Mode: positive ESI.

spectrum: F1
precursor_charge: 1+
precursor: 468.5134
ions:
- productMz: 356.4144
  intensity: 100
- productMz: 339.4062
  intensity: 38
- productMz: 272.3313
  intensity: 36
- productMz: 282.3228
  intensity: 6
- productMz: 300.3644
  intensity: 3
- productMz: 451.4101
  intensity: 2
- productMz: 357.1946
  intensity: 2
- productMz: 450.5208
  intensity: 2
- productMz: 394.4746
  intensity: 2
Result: Ion formula C31H66NO+; adduct and structure open. A better scan would help confirm this. Some main peaks are unassigned, so the spectrum may be mixed. RT 4172 s.

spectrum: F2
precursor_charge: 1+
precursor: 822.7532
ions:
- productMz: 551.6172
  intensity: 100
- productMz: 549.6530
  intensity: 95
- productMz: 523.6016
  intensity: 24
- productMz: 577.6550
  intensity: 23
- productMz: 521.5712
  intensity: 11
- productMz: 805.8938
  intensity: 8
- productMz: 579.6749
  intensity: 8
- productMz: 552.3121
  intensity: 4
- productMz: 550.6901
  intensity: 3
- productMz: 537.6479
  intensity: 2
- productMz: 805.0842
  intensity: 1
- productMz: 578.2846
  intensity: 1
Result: Ion formula C51H100NO6+; adduct and structure open. A better scan would help confirm this. RT 4222 s.

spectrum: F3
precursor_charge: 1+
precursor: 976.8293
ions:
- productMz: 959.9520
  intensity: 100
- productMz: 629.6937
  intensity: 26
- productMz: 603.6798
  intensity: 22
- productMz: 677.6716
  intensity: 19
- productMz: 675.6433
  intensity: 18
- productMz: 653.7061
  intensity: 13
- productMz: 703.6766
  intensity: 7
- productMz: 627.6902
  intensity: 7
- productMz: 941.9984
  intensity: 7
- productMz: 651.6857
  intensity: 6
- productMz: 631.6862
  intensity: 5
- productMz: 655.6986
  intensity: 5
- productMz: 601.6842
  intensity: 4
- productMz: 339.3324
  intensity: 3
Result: Best ion formula, uncertain: C63H110NO6+. Some main peaks are unassigned, so the spectrum may be mixed. RT 4223 s.

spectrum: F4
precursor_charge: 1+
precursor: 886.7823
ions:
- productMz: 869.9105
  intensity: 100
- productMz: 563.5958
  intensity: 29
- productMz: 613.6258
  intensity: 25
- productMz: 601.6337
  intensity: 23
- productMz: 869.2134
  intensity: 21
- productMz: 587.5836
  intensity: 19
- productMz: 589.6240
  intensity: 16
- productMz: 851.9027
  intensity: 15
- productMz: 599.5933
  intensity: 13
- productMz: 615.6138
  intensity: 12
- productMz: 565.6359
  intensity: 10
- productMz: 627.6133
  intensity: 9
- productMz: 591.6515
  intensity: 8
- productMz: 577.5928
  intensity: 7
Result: Best ion formula, uncertain: C56H104NO6+. RT 4210 s.

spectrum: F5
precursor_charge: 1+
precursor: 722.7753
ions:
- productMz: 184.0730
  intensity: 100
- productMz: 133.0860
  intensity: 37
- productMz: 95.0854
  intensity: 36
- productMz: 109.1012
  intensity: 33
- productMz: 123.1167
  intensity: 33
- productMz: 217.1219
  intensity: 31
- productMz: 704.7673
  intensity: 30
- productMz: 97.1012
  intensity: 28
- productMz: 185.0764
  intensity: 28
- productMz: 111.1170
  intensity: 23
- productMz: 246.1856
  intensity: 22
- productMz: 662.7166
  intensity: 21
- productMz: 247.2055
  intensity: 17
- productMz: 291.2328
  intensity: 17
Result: Precursor loses H2O to 704.7673. Small ions: 123.1167 C9H15+, 109.1012 C8H13+, 95.0854 C7H11+. RT 4155 s.

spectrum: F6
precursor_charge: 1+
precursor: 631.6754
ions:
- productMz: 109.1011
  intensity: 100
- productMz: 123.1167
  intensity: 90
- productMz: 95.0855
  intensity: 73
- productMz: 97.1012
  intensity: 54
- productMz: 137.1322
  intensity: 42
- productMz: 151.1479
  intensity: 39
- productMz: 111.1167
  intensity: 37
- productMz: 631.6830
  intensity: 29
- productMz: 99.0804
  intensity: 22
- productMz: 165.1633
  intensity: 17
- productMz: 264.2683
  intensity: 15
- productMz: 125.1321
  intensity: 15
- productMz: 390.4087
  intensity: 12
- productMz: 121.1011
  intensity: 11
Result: Best ion formula, uncertain: C44H87O+. Estimated probability 0.59. RT 4192 s.

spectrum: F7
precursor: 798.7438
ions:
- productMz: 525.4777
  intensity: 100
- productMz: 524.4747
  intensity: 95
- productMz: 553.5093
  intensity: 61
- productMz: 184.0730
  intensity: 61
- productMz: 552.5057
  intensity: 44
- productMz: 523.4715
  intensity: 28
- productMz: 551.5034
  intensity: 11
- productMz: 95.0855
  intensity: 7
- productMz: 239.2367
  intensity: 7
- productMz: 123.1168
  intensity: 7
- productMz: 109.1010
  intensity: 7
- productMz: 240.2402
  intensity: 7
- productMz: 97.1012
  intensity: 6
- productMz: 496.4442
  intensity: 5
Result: Small ions: 123.1168 C9H15+, 109.1010 C8H13+, 95.0855 C7H11+. RT 4201 s.

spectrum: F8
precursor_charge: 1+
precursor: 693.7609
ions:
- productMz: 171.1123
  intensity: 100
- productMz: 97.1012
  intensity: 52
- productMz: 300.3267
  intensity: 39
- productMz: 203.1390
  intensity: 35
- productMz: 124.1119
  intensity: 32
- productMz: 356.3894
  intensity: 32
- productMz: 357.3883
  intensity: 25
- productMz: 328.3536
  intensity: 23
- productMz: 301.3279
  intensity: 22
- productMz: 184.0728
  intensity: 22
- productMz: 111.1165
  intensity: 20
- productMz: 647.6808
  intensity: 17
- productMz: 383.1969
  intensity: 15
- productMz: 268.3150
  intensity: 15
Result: Small ions: 124.1119 C8H14N+, 111.1165 C8H15+, 97.1012 C7H13+. RT 4235 s.

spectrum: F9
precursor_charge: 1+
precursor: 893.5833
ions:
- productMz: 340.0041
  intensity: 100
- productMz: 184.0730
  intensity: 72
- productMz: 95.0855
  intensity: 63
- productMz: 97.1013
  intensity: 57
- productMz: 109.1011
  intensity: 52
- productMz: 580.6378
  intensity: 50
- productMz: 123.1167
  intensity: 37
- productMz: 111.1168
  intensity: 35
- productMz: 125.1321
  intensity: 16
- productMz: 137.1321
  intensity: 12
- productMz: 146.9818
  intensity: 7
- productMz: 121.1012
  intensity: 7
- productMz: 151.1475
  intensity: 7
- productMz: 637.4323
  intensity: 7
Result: Small ions: 109.1011 C8H13+, 97.1013 C7H13+, 95.0855 C7H11+. RT 4217 s.

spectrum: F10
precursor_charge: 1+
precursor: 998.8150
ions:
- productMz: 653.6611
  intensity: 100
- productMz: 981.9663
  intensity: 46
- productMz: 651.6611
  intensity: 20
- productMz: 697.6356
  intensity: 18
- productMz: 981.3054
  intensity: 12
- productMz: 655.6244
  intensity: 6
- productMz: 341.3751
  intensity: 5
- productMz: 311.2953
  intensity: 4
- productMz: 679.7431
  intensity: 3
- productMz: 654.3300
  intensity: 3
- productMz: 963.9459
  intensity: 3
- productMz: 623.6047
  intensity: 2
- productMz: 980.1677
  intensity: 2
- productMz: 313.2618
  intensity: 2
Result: Best ion formula, uncertain: C65H108NO6+. RT 4192 s.

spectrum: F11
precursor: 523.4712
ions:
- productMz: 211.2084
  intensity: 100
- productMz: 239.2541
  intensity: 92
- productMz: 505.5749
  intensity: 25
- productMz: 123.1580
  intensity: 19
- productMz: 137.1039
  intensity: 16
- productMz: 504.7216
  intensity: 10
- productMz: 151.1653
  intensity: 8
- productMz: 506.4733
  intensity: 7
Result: Ion formula C33H63O4+; adduct and structure open. A better scan would help confirm this. RT 4207 s.

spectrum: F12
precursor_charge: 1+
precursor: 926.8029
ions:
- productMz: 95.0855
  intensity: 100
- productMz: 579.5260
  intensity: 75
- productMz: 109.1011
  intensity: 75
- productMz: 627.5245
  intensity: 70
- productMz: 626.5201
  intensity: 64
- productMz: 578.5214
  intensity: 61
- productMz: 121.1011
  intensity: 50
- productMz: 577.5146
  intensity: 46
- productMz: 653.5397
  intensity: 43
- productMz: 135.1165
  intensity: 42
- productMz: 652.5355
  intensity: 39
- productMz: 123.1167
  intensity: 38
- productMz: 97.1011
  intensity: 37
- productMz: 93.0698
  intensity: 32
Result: Best ion formula, uncertain: C59H106NO6+. What was isolated is the M+2 isotope of that ion. Estimated probability 0.69. RT 4197 s.

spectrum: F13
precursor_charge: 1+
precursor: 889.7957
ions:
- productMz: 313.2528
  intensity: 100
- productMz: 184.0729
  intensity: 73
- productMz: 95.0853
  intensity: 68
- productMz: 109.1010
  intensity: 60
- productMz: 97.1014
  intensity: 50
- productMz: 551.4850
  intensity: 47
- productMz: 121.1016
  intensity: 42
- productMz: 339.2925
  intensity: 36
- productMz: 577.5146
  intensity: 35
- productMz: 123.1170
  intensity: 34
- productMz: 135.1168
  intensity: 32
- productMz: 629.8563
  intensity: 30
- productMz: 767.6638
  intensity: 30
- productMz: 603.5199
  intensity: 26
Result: Small ions: 109.1010 C8H13+, 97.1014 C7H13+, 95.0853 C7H11+. RT 4212 s.

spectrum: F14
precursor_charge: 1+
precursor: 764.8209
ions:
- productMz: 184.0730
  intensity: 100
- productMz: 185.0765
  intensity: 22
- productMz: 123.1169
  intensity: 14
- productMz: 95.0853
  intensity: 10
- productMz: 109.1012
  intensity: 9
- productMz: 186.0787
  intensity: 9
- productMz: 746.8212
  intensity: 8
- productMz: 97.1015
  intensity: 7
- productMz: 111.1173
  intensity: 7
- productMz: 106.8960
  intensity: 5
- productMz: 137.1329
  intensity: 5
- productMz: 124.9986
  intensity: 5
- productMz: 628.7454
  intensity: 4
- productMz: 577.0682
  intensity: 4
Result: Small ions: 123.1169 C9H15+, 109.1012 C8H13+, 95.0853 C7H11+. RT 4228 s.

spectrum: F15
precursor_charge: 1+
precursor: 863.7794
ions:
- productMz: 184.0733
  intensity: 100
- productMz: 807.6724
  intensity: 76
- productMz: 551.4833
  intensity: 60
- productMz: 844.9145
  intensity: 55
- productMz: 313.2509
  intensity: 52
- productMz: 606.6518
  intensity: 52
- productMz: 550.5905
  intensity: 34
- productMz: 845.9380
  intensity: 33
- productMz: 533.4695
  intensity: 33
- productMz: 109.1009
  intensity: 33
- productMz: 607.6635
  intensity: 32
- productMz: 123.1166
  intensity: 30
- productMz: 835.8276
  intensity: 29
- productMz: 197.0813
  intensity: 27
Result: Small ions: 123.1166 C9H15+, 109.1009 C8H13+. RT 4207 s.

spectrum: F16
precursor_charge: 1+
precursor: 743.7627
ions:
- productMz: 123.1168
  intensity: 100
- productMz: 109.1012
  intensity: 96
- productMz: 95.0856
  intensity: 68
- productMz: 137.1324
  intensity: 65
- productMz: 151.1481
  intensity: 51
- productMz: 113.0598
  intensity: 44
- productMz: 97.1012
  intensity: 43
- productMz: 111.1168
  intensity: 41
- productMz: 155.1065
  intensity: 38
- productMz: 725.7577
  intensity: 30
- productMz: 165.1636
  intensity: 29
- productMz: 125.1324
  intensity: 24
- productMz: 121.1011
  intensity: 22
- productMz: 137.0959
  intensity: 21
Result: Candidate ion formulas, none certain: C51H99O2+ (100% of fragment height). If right, neutral C51H98O2, [M+H]+. Assuming C51H99O2+: peaks explained: 151.1481 C11H19+, 137.1324 C10H17+, 123.1168 C9H15+, 113.0598 C6H9O2+, 109.1012 C8H13+, 95.0856 C7H11+. RT 4193 s.

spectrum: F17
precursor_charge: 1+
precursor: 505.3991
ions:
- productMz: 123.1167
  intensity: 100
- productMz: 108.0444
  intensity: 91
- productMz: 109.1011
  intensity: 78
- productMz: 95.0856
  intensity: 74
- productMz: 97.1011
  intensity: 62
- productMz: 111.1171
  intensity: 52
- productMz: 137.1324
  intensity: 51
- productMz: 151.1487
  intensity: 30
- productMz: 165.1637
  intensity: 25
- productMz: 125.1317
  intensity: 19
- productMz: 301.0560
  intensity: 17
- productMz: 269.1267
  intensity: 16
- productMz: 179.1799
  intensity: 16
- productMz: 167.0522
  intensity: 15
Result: Candidate ion formulas, none certain: C30H53N2O4+ (76% of fragment height). If right, neutral C30H52N2O4, [M+H]+. Assuming C30H53N2O4+: fragment formulas: 123.1167 C9H15+, 109.1011 C8H13+, 108.0444 C6H6NO+. RT 4198 s.

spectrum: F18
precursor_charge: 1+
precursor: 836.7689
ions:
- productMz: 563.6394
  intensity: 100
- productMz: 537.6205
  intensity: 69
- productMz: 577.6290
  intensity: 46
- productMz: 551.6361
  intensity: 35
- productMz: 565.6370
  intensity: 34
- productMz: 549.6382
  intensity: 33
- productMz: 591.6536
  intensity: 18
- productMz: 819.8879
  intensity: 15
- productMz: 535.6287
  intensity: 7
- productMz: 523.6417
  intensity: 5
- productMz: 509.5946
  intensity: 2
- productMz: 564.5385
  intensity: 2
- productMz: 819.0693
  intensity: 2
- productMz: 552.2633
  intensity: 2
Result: Ion formula C52H102NO6+; adduct and structure open. A better scan would help confirm this. RT 4222 s.

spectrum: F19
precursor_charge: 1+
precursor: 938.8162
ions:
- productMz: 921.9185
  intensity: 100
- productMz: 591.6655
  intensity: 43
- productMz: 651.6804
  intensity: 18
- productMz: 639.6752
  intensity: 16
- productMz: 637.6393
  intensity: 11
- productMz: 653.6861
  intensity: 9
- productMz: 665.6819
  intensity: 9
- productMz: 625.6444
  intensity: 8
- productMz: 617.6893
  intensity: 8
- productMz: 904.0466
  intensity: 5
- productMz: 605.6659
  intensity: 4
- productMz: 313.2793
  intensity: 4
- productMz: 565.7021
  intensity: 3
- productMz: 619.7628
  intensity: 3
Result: Best ion formula, uncertain: C60H108NO6+. RT 4232 s.

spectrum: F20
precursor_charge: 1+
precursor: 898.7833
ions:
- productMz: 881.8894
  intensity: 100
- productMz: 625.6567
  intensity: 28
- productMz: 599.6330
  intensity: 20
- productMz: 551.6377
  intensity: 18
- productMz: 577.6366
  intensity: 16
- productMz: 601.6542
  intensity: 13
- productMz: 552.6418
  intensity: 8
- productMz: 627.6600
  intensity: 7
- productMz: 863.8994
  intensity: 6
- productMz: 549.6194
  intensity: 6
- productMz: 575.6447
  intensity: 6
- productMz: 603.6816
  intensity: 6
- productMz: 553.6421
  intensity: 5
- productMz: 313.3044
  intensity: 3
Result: Best ion formula, uncertain: C57H104NO6+. Some main peaks are unassigned, so the spectrum may be mixed. RT 4195 s.

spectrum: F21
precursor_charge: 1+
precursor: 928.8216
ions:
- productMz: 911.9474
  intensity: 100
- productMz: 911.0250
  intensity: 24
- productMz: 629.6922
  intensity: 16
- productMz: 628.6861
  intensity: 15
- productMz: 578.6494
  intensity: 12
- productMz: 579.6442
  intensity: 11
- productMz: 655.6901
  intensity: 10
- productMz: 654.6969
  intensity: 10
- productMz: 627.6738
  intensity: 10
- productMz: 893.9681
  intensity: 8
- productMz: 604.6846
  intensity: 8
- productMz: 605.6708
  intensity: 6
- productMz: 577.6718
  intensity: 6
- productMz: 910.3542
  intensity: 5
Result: Best ion formula, uncertain: C59H108NO6+. What was isolated is the M+2 isotope of that ion. RT 4237 s.

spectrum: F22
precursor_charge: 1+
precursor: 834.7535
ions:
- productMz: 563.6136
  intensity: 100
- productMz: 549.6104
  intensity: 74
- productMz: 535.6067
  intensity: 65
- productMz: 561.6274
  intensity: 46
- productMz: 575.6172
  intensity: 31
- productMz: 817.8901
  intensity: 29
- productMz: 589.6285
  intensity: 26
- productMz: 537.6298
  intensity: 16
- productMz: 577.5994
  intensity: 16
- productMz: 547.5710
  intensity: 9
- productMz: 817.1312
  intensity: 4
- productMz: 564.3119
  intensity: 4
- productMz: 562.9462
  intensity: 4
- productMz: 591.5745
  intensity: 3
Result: Best ion formula, uncertain: C52H100NO6+. A better scan would help confirm this. RT 4183 s.

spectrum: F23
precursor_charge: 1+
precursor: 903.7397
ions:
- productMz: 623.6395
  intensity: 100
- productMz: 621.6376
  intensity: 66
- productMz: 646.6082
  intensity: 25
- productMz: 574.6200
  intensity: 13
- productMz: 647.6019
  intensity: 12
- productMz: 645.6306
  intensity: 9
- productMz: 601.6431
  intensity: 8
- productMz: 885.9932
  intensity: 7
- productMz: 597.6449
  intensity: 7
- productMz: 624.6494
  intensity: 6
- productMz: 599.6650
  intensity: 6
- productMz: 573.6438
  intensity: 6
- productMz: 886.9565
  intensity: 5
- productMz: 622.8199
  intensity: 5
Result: Ion formula C57H100NaO6+; adduct and structure open. A better scan would help confirm this. RT 4185 s.

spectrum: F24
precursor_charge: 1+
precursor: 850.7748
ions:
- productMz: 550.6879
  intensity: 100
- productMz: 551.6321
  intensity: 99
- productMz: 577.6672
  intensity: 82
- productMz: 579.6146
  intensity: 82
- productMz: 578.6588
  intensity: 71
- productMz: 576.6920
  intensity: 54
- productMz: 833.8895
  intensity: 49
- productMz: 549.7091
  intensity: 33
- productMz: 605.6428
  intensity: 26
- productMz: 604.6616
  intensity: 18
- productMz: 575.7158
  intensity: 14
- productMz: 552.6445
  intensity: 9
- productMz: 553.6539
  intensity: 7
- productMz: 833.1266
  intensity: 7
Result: Best ion formula, uncertain: C53H102NO6+. What was isolated is the M+2 isotope of that ion. RT 4204 s.

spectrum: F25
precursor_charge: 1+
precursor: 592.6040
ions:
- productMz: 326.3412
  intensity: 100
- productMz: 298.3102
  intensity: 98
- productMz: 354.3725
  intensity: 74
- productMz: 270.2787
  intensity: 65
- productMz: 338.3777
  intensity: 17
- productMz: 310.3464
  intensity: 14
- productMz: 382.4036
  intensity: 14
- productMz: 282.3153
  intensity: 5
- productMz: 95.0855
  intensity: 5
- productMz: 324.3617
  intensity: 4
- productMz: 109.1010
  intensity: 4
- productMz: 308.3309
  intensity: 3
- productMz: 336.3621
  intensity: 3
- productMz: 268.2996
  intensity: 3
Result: Best ion formula, uncertain: C39H78NO2+. Estimated probability 0.90. RT 4163 s.

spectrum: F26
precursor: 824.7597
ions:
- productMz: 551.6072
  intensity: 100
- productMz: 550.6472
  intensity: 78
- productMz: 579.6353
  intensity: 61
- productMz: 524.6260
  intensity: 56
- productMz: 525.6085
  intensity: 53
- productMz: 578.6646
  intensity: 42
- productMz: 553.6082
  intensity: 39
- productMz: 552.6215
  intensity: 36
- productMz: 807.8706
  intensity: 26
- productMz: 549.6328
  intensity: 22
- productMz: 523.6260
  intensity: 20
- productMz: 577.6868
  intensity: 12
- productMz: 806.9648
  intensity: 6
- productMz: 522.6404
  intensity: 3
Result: Best ion formula, uncertain: C51H100NO6+. What was isolated is the M+2 isotope of that ion. RT 4200 s.

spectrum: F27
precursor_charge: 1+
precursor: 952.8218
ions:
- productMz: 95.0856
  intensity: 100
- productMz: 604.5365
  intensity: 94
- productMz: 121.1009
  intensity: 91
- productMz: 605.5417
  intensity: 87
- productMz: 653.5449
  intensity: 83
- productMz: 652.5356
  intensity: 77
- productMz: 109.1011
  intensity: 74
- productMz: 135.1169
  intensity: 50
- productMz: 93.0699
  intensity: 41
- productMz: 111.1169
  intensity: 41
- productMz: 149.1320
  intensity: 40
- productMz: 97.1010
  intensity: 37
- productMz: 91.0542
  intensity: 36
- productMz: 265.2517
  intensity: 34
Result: Best ion formula, uncertain: C61H108NO6+. RT 4212 s.

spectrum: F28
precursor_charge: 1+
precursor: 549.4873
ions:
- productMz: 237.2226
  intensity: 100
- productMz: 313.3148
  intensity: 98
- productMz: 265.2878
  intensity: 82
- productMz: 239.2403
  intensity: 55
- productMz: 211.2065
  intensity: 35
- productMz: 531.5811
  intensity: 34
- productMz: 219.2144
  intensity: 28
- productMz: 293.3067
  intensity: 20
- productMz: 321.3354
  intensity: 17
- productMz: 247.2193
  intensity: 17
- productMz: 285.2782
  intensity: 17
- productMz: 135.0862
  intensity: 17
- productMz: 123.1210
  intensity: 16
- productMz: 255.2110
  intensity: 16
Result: Ion formula C35H65O4+; adduct and structure open. RT 4206 s.

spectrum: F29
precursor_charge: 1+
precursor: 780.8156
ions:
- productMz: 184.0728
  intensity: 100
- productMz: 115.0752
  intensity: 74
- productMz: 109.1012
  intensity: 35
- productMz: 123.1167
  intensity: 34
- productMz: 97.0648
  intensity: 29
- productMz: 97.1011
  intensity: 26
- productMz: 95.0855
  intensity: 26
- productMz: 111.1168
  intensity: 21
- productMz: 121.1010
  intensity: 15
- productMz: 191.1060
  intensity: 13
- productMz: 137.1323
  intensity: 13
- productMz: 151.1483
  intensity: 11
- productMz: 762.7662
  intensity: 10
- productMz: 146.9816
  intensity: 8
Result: Small ions: 123.1167 C9H15+, 109.1012 C8H13+, 97.1011 C7H13+. RT 4208 s.

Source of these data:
Sample origin: Homo sapiens
Instrument: LTQ Orbitrap Velos
Material: primary lung fibroblasts
Method: lipidomics LC-MS/MS, HSST3 column, positive mode
Time: 48 h
Treatment: icMERS-CoV infection
Dataset: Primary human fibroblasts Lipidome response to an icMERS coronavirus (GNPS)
